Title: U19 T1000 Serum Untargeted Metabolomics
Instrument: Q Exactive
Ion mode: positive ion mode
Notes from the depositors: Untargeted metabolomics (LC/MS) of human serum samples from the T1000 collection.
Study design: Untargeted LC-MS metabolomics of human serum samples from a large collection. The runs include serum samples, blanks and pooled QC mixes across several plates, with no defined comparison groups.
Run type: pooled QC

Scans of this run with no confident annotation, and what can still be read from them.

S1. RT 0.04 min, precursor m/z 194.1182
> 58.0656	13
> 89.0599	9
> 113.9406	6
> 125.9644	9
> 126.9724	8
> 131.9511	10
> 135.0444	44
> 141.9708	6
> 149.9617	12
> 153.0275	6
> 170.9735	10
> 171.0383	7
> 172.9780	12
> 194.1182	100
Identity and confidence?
Composition C11H16NO2+; not identified further. A better scan would help confirm this.

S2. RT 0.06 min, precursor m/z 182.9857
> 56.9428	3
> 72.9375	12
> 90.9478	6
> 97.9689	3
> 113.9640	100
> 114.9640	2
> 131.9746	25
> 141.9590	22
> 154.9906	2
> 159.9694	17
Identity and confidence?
Likely inorganic or metal-containing ion.

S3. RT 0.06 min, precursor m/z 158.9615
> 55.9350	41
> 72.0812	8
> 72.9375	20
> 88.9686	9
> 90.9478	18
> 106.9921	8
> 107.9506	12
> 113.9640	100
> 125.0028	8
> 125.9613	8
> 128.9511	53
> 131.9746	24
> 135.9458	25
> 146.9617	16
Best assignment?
Likely inorganic or metal-containing ion.

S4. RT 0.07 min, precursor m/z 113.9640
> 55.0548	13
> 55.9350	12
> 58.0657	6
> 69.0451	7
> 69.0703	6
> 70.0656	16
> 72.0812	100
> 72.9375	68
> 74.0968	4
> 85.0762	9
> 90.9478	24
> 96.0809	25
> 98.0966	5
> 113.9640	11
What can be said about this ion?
Reads as iron adduct ion (FeC2H4NO+). A better scan would help confirm this.

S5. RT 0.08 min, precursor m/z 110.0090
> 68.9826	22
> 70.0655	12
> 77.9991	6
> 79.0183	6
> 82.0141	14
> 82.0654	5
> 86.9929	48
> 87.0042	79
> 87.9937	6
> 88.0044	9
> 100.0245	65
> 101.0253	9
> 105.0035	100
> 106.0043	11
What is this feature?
Reads as magnesium adduct ion (MgC3H4NO2+).

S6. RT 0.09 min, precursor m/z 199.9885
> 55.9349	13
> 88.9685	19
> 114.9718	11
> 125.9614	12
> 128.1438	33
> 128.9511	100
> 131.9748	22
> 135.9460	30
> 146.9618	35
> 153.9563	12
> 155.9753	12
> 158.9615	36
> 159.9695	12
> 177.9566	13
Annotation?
Likely inorganic or metal-containing ion.

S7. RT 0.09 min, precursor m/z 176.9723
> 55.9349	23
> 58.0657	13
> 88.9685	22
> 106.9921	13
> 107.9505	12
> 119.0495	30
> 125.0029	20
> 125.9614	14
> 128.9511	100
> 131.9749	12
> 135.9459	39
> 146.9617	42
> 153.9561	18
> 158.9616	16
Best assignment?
Likely inorganic or metal-containing ion.

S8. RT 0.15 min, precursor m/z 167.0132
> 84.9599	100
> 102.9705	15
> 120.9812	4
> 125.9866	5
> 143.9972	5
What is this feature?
Likely inorganic or metal-containing ion.

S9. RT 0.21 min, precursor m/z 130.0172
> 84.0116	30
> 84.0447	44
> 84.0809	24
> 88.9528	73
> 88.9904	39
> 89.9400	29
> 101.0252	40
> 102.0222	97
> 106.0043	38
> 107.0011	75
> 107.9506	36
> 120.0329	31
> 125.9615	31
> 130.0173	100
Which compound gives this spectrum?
Precursor loses CO to 102.0222, CH2O2 to 84.0116.

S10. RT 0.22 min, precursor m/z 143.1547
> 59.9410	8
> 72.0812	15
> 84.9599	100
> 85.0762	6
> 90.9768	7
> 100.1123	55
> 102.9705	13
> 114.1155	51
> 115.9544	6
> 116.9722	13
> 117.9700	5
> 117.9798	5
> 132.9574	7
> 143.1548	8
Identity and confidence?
Tentative composition C8H19N2+. A better scan would help confirm this. Some main peaks are unassigned, so the spectrum may be mixed.

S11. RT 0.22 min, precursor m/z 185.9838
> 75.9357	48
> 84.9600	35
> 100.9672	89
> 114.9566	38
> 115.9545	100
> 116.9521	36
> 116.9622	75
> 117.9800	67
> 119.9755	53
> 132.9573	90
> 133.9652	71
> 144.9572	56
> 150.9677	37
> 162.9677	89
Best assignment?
Likely inorganic or metal-containing ion.

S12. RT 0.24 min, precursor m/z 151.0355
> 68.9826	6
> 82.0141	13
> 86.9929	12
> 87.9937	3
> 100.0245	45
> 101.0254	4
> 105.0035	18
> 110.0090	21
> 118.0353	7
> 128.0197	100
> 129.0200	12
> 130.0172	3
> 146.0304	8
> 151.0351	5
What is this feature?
Reads as magnesium adduct ion (MgC5H7N2O2+).

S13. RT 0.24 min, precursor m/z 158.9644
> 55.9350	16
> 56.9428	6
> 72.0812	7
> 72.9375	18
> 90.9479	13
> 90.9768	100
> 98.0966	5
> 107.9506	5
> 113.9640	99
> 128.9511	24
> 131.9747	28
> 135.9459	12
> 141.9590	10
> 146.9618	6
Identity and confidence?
Likely inorganic or metal-containing ion.

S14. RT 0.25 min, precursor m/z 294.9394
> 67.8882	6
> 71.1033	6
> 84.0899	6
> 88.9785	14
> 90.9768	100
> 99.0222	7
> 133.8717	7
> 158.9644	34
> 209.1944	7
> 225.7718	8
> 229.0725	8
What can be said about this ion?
Likely inorganic or metal-containing ion.

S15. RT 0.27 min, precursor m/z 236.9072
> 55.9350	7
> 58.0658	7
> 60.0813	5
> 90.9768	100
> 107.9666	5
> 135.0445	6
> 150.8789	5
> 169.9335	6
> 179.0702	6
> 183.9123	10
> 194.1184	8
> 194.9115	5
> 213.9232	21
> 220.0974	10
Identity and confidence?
Likely inorganic or metal-containing ion.

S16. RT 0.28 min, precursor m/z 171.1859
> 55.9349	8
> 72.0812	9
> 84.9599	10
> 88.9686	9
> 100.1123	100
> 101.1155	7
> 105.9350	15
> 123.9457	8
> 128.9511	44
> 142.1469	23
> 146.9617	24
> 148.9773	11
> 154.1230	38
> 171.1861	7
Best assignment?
Likely formula C10H22N2 ([M+H]+, ion C10H23N2+). Some main peaks are unassigned, so the spectrum may be mixed.

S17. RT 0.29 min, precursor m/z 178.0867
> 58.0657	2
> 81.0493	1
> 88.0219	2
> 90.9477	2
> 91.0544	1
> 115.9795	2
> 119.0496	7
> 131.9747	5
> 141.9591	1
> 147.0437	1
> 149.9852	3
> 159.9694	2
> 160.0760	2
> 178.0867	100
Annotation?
Composition C10H12NO2+; not identified further.

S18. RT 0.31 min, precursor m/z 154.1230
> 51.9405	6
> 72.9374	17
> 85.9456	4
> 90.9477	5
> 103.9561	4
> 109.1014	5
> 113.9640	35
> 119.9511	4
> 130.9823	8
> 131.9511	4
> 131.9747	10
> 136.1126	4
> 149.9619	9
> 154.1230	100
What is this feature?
Likely inorganic or metal-containing ion.

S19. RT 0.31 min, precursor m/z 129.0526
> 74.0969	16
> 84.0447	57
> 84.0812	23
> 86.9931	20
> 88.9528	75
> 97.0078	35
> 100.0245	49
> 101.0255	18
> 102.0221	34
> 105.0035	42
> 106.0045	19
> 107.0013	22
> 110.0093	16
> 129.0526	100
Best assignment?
Small ions: 84.0447 C4H6NO+. Commonly read as 84.0447 (glutamate or glutamine fragment), though other structures fit.

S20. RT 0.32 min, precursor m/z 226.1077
> 87.0443	38 C4H7O2+ (C7H9NO2 lost)
> 88.0475	2
> 90.9768	73
> 91.8926	2
> 105.9610	2
> 122.0603	3 C7H8NO+ (C4H8O3 lost)
> 140.0711	48 C7H10NO2+ (C4H6O2 lost)
> 141.0744	2
> 158.9643	7
> 162.0075	3
> 163.9405	3
> 178.2300	2
> 211.9505	2
> 226.1077	100 C11H16NO4+ precursor
Best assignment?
Tentative composition C11H16NO4+. Another ion of the same compound would help confirm this.

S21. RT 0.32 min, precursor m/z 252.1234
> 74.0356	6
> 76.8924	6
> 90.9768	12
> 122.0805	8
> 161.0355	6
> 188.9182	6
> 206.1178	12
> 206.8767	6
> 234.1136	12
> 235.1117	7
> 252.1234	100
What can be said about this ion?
Composition C13H18NO4+; not identified further.

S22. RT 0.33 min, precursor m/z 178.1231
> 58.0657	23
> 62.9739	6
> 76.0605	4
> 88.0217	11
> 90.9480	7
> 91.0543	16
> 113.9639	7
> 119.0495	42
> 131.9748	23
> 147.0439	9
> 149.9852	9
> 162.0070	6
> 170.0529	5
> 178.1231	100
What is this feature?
Composition C11H16NO+; not identified further.

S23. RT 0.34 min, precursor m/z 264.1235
> 153.1999	5
> 157.9695	4
> 181.8349	5
> 192.1025	35 C11H14NO2+ (C3H4O2 lost)
> 193.8974	5
> 246.1136	5 C14H16NO3+ (H2O lost)
> 248.1278	7
> 264.1234	100 C14H18NO4+ precursor
Which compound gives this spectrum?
Tentative composition C14H18NO4+.
Ranked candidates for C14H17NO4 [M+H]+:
- 0.14 Cc1cc2c(c(=O)n1CCC(=O)O)C=CC(C)(C)O2
- 0.86 other

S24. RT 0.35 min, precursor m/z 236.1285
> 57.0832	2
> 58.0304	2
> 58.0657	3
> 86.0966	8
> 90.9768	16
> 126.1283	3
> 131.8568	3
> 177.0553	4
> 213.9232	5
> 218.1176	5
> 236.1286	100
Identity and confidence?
Precursor loses H2O to 218.1176, C3H9N to 177.0553. Small ions: 126.1283 C8H16N+, 86.0966 C5H12N+, 58.0657 C3H8N+. Commonly read as 86.0966 (leucine or isoleucine immonium), though other structures fit.

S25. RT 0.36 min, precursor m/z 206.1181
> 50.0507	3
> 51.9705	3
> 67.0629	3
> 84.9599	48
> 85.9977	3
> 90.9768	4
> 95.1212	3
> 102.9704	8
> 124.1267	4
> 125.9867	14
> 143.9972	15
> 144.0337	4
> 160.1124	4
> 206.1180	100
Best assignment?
Composition C12H16NO2+; not identified further. Another ion of the same compound would help confirm this.

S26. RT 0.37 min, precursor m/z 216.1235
> 53.0647	5
> 59.0496	32 C3H7O+ (C7H11NO3 lost)
> 80.9481	57
> 84.9599	6
> 101.0599	100 C5H9O2+ (C5H9NO2 lost)
> 125.0406	6
> 158.1619	8
> 170.1179	21 C9H16NO2+ (CH2O2 lost)
> 176.9722	8
> 184.0973	18 C9H14NO3+ (CH4O lost)
> 216.1234	97 C10H18NO4+ precursor
What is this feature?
[M+H]+ of C10H17NO4; best candidate, uncertain: 1-(4-methoxy-4-oxobutyl)pyrrolidine-2-carboxylic acid, COC(=O)CCCN1CCCC1C(=O)O. Class: Carboxylic acids and derivatives.
Ranked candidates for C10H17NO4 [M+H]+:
- 0.64 1-(4-methoxy-4-oxobutyl)pyrrolidine-2-carboxylic acid, COC(=O)CCCN1CCCC1C(=O)O
- 0.36 other

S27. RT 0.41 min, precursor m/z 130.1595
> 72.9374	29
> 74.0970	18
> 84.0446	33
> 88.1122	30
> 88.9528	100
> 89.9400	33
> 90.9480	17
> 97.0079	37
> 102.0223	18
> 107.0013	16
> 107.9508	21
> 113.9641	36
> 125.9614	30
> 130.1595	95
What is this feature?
Tentative composition C8H20N+. A better scan would help confirm this. Some main peaks are unassigned, so the spectrum may be mixed.

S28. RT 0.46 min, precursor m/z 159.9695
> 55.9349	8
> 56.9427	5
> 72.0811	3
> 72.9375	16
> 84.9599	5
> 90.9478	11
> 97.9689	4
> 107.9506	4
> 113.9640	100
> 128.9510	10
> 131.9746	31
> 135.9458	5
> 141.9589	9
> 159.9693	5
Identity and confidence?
Likely inorganic or metal-containing ion.

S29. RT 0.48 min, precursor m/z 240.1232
> 58.0657	6 C3H8N+ (C9H10O4 lost)
> 59.0497	22 C3H7O+ (C9H11NO3 lost)
> 60.0813	9 C3H10N+ (C9H8O4 lost)
> 68.9526	5
> 89.0599	11 C4H9O2+ (C8H9NO2 lost)
> 94.0315	7
> 101.0599	98 C5H9O2+ (C7H9NO2 lost)
> 129.0494	7
> 138.9884	6
> 181.0499	18 C9H9O4+ (C3H9N lost)
> 234.9619	9
> 240.1233	100 C12H18NO4+ precursor
Annotation?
Tentative composition C12H18NO4+.
